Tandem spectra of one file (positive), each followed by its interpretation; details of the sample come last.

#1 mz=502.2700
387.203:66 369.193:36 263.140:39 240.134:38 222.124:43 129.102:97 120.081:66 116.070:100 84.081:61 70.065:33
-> Fragments with one fitting formula: 129.102 C6H13N2O+, 120.081 C8H10N+, 116.070 C5H10NO2+, 84.081 C5H10N+, 70.065 C4H8N+. Often a marker: 120.081 (phenylalanine immonium), 84.081 (lysine or pipecolate immonium), 70.065 (proline immonium); isomers are possible. Formula candidates: C22H40N5O6S+ (score 0.09, explains 94%). RT 150 s.

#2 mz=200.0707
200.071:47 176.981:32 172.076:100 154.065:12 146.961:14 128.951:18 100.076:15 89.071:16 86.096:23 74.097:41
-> Ion formula probably C12H10NO2+. RT 154 s.

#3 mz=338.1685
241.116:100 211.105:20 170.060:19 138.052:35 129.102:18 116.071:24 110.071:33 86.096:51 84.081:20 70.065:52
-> Fragments with one fitting formula: 129.102 C6H13N2O+, 116.071 C5H10NO2+, 110.071 C5H8N3+, 86.096 C5H12N+, 84.081 C5H10N+, 70.065 C4H8N+. Often a marker: 110.071 (histidine immonium), 86.096 (leucine or isoleucine immonium), 84.081 (lysine or pipecolate immonium); isomers are possible. RT 156 s.

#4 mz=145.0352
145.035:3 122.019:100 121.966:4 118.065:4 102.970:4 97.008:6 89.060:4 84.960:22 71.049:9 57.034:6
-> Fragments with one fitting formula: 71.049 C4H7O+. RT 153 s.

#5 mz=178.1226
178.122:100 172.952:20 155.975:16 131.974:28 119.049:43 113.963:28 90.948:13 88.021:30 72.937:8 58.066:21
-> Ion formula C11H16NO+; adduct and structure open. RT 156 s.

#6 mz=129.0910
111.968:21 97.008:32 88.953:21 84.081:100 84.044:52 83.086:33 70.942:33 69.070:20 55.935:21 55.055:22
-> Losses from the precursor: CH2O2 to 83.086, C2H4O2 to 69.070. Fragments with one fitting formula: 84.081 C5H10N+, 84.044 C4H6NO+, 83.086 C6H11+, 69.070 C5H9+, 55.055 C4H7+. Often a marker: 84.081 (lysine or pipecolate immonium), 84.044 (glutamate or glutamine fragment); isomers are possible. RT 161 s.

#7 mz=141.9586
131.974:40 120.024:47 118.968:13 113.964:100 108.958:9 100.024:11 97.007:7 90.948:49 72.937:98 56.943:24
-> Likely inorganic or metal-containing ion. (p = 0.80). RT 164 s.

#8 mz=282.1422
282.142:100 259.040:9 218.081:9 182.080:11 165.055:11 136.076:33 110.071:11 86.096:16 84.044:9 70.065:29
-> Fragments with one fitting formula: 110.071 C5H8N3+, 86.096 C5H12N+, 84.044 C4H6NO+, 70.065 C4H8N+. Often a marker: 110.071 (histidine immonium), 86.096 (leucine or isoleucine immonium), 84.044 (glutamate or glutamine fragment); isomers are possible. RT 154 s.

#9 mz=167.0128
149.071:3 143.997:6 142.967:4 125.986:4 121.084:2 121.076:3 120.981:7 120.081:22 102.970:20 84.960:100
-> Probably not a sample metabolite as such: calcium adduct ion, CaC5H7N2O2+. (p = 0.86). RT 158 s.

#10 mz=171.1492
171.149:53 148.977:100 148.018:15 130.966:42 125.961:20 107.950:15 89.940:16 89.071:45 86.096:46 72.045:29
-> Ion formula probably C9H19N2O+. Some main peaks are unassigned, so the spectrum may be mixed. RT 147 s.

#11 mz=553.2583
553.259:100[C22H38N6NaO9+ (precursor)] 424.216:49[C17H31N5NaO6+] 407.193:29[C19H27N4O6+] 335.206:30 310.174:23[C13H25N3NaO4+] 264.168:22[C12H23N3NaO2+] 213.124:9[C10H17N2O3+] 155.042:9[C4H8N2NaO3+] 129.102:10[C6H13N2O+] 70.065:12[C4H8N+]
-> C22H38N6NaO9+; most likely C22H38N6O9 as [M+Na]+. No structure assigned. Another ion of the same compound would help confirm this. (p = 0.78). RT 158 s.

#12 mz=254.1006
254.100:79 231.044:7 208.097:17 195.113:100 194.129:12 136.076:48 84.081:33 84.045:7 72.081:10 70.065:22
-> Ion formula C10H17NNaO5+; adduct and structure open. Another ion of the same compound would help confirm this. RT 156 s.

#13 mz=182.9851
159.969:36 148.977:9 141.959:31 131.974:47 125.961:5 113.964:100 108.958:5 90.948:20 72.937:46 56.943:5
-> Likely inorganic or metal-containing ion. (p = 0.80). RT 165 s.

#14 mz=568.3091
356.193:17[C15H26N5O5+] 243.109:28[C9H15N4O4+] 226.082:14[C9H12N3O4+] 225.098:18[C9H13N4O3+] 213.123:100[C10H17N2O3+] 198.087:10[C8H12N3O3+] 181.061:7[C8H9N2O3+] 116.071:16[C5H10NO2+] 86.096:21[C5H12N+] 70.065:37[C4H8N+]
-> Tentatively CCC(C)C(NC(=O)C(CC(N)=O)NC(=O)C(N)CCC(N)=O)C(=O)N1CCCC1C(=O)N1CCCC1C(=O)O or a related isomer (C25H41N7O8, [M+H]+). Class: Polypeptides. (p = 0.52). RT 149 s.
Possible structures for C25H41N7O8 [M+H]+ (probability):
  CCC(C)C(NC(=O)C(CC(N)=O)NC(=O)C(N)CCC(N)=O)C(=O)N1CCCC1C(=O)N1CCCC1C(=O)O, p=0.22
  CC(C)CC(NC(=O)C(CC(N)=O)NC(=O)C(N)CCC(N)=O)C(=O)N1CCCC1C(=O)N1CCCC1C(=O)O (in silico), p=0.04
  none of these, p=0.74

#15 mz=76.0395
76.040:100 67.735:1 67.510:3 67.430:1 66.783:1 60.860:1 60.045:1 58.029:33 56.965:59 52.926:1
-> Ion formula C2H6NO2+; adduct and structure open. RT 156 s.

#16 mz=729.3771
517.225:40[C20H33N6O10+] 352.163:11 299.134:23 212.103:61[C9H14N3O3+] 202.082:10[C7H12N3O4+] 184.109:14[C8H14N3O2+] 167.081:14[C8H11N2O2+] 148.061:14[C5H10NO4+] 86.097:11[C5H12N+] 70.065:100[C4H8N+]
-> C31H53N8O12+; most likely C31H52N8O12 as [M+H]+. No structure assigned. (p = 0.85). RT 163 s.

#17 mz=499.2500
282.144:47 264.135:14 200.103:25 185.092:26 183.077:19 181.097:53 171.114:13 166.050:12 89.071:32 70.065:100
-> Fragments with one fitting formula: 89.071 C3H9N2O+, 70.065 C4H8N+. Often a marker: 70.065 (proline immonium); isomers are possible. RT 157 s.

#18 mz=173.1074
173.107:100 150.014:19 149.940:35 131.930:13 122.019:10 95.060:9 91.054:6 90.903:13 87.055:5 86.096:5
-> Ion formula probably C11H13N2+. The call may need more than this one scan. RT 159 s.

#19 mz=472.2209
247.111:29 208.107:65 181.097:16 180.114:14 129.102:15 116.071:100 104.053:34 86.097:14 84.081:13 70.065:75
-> Fragments with one fitting formula: 129.102 C6H13N2O+, 116.071 C5H10NO2+, 86.097 C5H12N+, 84.081 C5H10N+, 70.065 C4H8N+. Often a marker: 70.065 (proline immonium); isomers are possible. Formula candidates: C28H30N3O4+ (score 0.08, explains 85%). RT 165 s.

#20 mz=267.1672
267.168:100[C12H24N2NaO3+ (precursor)] 245.033:23 227.023:19 154.084:41[C6H13NNaO2+] 136.062:24 120.081:16[C8H10N+] 110.071:17 86.097:10[C5H12N+] 84.960:11 70.065:41[C4H8N+]
-> Tentatively H-Ile-Leu-OH, CCC(C)C(N)C(=O)NC(CC(C)C)C(=O)O or a related isomer (C12H24N2O3, [M+Na]+). Class: Carboxylic acids and derivatives. Another ion of the same compound would help confirm this. (p = 0.64). RT 159 s.

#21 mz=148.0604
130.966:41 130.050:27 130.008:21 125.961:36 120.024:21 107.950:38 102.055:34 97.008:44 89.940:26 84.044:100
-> Likely glutamic acid, NC(CCC(=O)O)C(=O)O or a close isomer (C5H9NO4, [M+H]+). Some main peaks are unassigned, so the spectrum may be mixed. RT 150 s.

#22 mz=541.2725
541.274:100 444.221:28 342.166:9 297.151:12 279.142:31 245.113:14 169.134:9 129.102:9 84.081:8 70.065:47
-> Fragments with one fitting formula: 169.134 C9H17N2O+, 129.102 C6H13N2O+, 84.081 C5H10N+, 70.065 C4H8N+. Often a marker: 84.081 (lysine or pipecolate immonium), 70.065 (proline immonium); isomers are possible. RT 164 s.

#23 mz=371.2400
371.240:100[C16H31N6O4+ (precursor)] 175.119:75[C6H15N4O2+] 169.134:33[C9H17N2O+] 167.154:12[C10H19N2+] 116.070:16[C5H10NO2+] 110.071:13[C5H8N3+] 86.096:22[C5H12N+] 84.045:13[C4H6NO+] 72.081:16[C4H10N+] 70.065:84[C4H8N+]
-> Tentatively prolylvalylarginine, CC(C)C(NC(=O)C1CCCN1)C(=O)NC(CCCN=C(N)N)C(=O)O or a related isomer (C16H30N6O4, [M+H]+). Class: Polypeptides. (p = 0.63). RT 147 s.
Possible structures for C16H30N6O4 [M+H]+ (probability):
  prolylvalylarginine, CC(C)C(NC(=O)C1CCCN1)C(=O)NC(CCCN=C(N)N)C(=O)O, p=0.63
  none of these, p=0.37

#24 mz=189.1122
162.055:6 147.064:27 146.060:74 144.081:16 118.065:20 117.055:100[C5H9O3+ loss of C4H8O] 69.070:10[C5H9+] 61.029:20[C2H5O2+] 57.034:89[C3H5O+] 55.055:13[C4H7+]
-> Ion formula probably C9H17O4+. The call may need more than this one scan. (p = 0.73). RT 148 s.

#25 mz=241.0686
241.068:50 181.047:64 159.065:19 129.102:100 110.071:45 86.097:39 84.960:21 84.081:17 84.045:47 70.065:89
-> Losses from the precursor: C2H4O2 to 181.047. Fragments with one fitting formula: 110.071 C5H8N3+, 84.045 C4H6NO+, 70.065 C4H8N+. Often a marker: 110.071 (histidine immonium), 84.045 (glutamate or glutamine fragment), 70.065 (proline immonium); isomers are possible. RT 152 s.

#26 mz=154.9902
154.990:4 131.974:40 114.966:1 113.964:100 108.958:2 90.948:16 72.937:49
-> Likely inorganic or metal-containing ion. (p = 0.80). RT 148 s.

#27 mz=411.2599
362.652:9 214.126:3 213.123:100[C10H17N2O3+] 171.149:9[C9H19N2O+] 116.071:17[C5H10NO2+] 86.096:7[C5H12N+] 84.081:3 84.044:2 72.081:16[C4H10N+] 70.065:53[C4H8N+]
-> Likely CC(C)C(N)C(=O)NC(C(=O)N1CCCC1C(=O)N1CCCC1C(=O)O)C(C)C or a close isomer (C20H34N4O5, [M+H]+). Class: Polypeptides. (p = 0.75). RT 162 s.
Possible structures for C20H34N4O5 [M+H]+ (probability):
  CC(C)C(N)C(=O)NC(C(=O)N1CCCC1C(=O)N1CCCC1C(=O)O)C(C)C, p=0.75
  none of these, p=0.25

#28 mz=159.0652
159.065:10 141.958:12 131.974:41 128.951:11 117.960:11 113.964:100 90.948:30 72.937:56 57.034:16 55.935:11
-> Ion formula probably C7H11O4+. Possibly formed in the source. Some main peaks are unassigned, so the spectrum may be mixed. RT 157 s.

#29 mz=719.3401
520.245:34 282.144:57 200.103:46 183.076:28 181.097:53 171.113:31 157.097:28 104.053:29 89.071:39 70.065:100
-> Fragments with one fitting formula: 171.113 C8H15N2O2+, 157.097 C7H13N2O2+, 89.071 C3H9N2O+, 70.065 C4H8N+. Often a marker: 70.065 (proline immonium); isomers are possible. RT 152 s.

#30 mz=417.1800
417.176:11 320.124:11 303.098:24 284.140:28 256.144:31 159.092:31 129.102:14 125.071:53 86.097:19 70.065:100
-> Fragments with one fitting formula: 159.092 C10H11N2+, 129.102 C6H13N2O+, 125.071 C6H9N2O+, 86.097 C5H12N+, 70.065 C4H8N+. Often a marker: 159.092 (tryptophan immonium), 86.097 (leucine or isoleucine immonium), 70.065 (proline immonium); isomers are possible. Formula candidates: C17H29N4O6S+ (score 0.33, explains 91%). RT 163 s.

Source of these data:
Source given for the study: food fermentation metagenome
MS platform: Q Exactive
Preparation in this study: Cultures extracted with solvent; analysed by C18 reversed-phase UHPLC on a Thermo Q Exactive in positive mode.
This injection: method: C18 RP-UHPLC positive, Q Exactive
Title: cheese cultures - Jan 2018
